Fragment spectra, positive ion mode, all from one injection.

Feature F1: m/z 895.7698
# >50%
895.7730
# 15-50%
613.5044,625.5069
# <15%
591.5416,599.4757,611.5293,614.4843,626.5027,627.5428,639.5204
Ion formula C56H104NaO6+; adduct and structure open. This scan alone may not settle the call. Eluted at 28.4 min.

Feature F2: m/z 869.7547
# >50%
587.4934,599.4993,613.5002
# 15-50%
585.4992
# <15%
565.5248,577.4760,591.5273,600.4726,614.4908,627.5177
Ion formula C54H102NaO6+; adduct and structure open. This scan alone may not settle the call. Eluted at 28.4 min.

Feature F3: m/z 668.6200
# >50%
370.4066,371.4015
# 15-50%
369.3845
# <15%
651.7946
Best ion formula, uncertain: C41H82NO5+. This scan alone may not settle the call. Eluted at 28.4 min.

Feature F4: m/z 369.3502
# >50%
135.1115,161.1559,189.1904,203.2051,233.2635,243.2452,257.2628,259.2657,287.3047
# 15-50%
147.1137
Ion formula C27H45+; adduct and structure open. This scan alone may not settle the call. Some main peaks are unassigned, so the spectrum may be mixed. Eluted at 28.5 min.

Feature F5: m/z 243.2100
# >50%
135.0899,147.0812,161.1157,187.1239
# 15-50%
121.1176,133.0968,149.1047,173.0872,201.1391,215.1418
Ion formula C18H27+; adduct and structure open. This scan alone may not settle the call. Some main peaks are unassigned, so the spectrum may be mixed. Eluted at 28.5 min.

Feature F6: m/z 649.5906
# >50%
649.5917 [C45H77O2+ precursor]
# 15-50%
361.3101 [C24H41O2+]
# <15%
95.0853 [C7H11+],109.1011 [C8H13+],319.2634 [C21H35O2+],321.2785 [C21H37O2+],333.2792 [C22H37O2+],373.3100 [C25H41O2+],387.3263 [C26H43O2+],441.3731 [C30H49O2+]
Best ion formula, uncertain: C45H77O2+. Eluted at 28.5 min.

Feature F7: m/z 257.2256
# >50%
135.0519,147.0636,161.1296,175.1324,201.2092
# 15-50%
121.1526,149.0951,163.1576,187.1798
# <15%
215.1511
Ion formula C19H29+; adduct and structure open. This scan alone may not settle the call. Some main peaks are unassigned, so the spectrum may be mixed. Eluted at 28.5 min.

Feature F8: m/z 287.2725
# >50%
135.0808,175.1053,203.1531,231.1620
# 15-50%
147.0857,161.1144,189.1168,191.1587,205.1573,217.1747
Ion formula C21H35+; adduct and structure open. This scan alone may not settle the call. Some main peaks are unassigned, so the spectrum may be mixed. Eluted at 28.5 min.

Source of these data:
Sample origin: Homo sapiens
Instrument: LTQ Velos ETD
Sample: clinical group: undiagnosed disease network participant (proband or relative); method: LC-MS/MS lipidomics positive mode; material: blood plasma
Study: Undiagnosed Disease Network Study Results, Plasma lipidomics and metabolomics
